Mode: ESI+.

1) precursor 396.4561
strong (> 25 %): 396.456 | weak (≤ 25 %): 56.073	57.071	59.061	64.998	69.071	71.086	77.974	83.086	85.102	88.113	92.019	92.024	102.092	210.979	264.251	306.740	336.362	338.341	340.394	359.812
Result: Ion C27H58N+, likely [M+H]+ of C27H57N; structure open. Likely class: Organonitrogen compounds. Confidence 0.83. Eluted at 9.3 min.
Peaks: 57.071 C4H9+ | 69.071 C5H9+ | 71.086 C5H11+ | 83.086 C6H11+ | 85.102 C6H13+ | 88.113 C5H14N+ | 340.394 C23H50N+ (loss of C4H8) | 396.456 C27H58N+ precursor

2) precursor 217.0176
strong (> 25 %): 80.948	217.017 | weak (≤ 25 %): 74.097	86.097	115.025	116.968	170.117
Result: Likely inorganic or metal-containing ion. A better scan would help confirm this. Confidence 0.78. Eluted at 9.3 min.

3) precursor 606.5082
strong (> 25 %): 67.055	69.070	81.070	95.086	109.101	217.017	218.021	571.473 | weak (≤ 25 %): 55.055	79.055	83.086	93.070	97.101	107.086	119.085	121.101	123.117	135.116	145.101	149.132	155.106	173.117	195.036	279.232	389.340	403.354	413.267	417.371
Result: Ion formula probably C37H68NO5+. Confidence 0.68. Eluted at 9.3 min.
Peaks: 55.055 C4H7+ | 67.055 C5H7+ | 69.070 C5H9+ | 79.055 C6H7+ | 81.070 C6H9+ | 83.086 C6H11+ | 93.070 C7H9+ | 95.086 C7H11+ | 97.101 C7H13+ | 107.086 C8H11+ | 109.101 C8H13+ | 119.085 C9H11+ | 121.101 C9H13+ | 123.117 C9H15+ | 135.116 C10H15+ | 145.101 C11H13+ | 149.132 C11H17+ | 155.106 C9H15O2+ | 173.117 C9H17O3+ | 279.232 C18H31O2+ | 571.473 C37H63O4+ (loss of H2O + NH3)

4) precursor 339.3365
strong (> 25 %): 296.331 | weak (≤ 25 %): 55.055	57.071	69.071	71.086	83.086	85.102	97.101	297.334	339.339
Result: Tentatively [(Z)-icos-11-enyl]urea, CCCCCCCCC=CCCCCCCCCCCNC(N)=O or a related isomer (C21H42N2O, [M+H]+). Confidence 0.52. Eluted at 9.3 min.
Chance of each structure for C21H42N2O [M+H]+: [(Z)-icos-11-enyl]urea, CCCCCCCCC=CCCCCCCCCCCNC(N)=O (52%) | other (48%)
Peaks: 55.055 C4H7+ | 57.071 C4H9+ | 69.071 C5H9+ | 71.086 C5H11+ | 83.086 C6H11+ | 97.101 C7H13+ | 296.331 C20H42N+ (loss of HNCO) | 339.339 C21H43N2O+ precursor

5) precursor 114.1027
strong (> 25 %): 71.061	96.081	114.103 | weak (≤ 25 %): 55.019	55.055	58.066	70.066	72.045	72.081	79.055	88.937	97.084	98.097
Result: Ion C5H12N3+, likely [M+H]+ of C5H11N3; structure open. Confidence 0.73. Eluted at 9.3 min.
Peaks: 58.066 C3H8N+ (loss of C2H4N2) | 70.066 C4H8N+ (loss of CH4N2) | 71.061 C3H7N2+ (loss of C2H5N) | 72.081 C4H10N+ (loss of CH2N2) | 114.103 C5H12N3+ precursor

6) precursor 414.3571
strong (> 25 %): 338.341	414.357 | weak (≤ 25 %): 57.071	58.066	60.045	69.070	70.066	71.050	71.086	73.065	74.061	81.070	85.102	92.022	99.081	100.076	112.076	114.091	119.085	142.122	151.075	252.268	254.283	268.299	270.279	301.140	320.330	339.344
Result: The ion is C24H48NO4+. Confidence 0.92. Eluted at 9.4 min.
Peaks: 57.071 C4H9+ | 58.066 C3H8N+ | 60.045 C2H6NO+ | 69.070 C5H9+ | 70.066 C4H8N+ | 71.050 C4H7O+ | 71.086 C5H11+ | 73.065 C4H9O+ | 74.061 C3H8NO+ | 81.070 C6H9+ | 85.102 C6H13+ | 99.081 C6H11O+ | 100.076 C5H10NO+ | 112.076 C6H10NO+ | 114.091 C6H12NO+ | 119.085 C9H11+ | 142.122 C8H16NO+ | 151.075 C9H11O2+ | 252.268 C17H34N+ | 414.357 C24H48NO4+ precursor

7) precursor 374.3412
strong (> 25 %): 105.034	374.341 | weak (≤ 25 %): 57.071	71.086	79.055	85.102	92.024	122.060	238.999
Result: [M+H]+ of C25H43NO; probably N-octadecylbenzamide, CCCCCCCCCCCCCCCCCCNC(=O)c1ccccc1 or a near isomer. Confidence 0.74. Eluted at 9.4 min.
Chance of each structure for C25H43NO [M+H]+: N-octadecylbenzamide, CCCCCCCCCCCCCCCCCCNC(=O)c1ccccc1 (74%) | other (26%)
Peaks: 57.071 C4H9+ | 71.086 C5H11+ | 79.055 C6H7+ | 105.034 C7H5O+ | 122.060 C7H8NO+ | 374.341 C25H44NO+ precursor

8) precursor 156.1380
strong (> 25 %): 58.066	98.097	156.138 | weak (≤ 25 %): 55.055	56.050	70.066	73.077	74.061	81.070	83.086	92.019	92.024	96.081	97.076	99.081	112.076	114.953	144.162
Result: Tentatively Triacetonamine, CC1(C)CC(=O)CC(C)(C)N1 (C9H17NO, [M+H]+). Confidence 0.66. Eluted at 9.3 min.
Chance of each structure for C9H17NO [M+H]+: Triacetonamine, CC1(C)CC(=O)CC(C)(C)N1 (66%) | other (34%)
Peaks: 58.066 C3H8N+ (loss of C6H10O) | 96.081 C6H10N+ (loss of C3H8O) | 98.097 C6H12N+ (loss of C3H6O) | 99.081 C6H11O+ (loss of C3H7N) | 156.138 C9H18NO+ precursor

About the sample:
Species: Homo sapiens
Instrument: Q-Exactive MS
Study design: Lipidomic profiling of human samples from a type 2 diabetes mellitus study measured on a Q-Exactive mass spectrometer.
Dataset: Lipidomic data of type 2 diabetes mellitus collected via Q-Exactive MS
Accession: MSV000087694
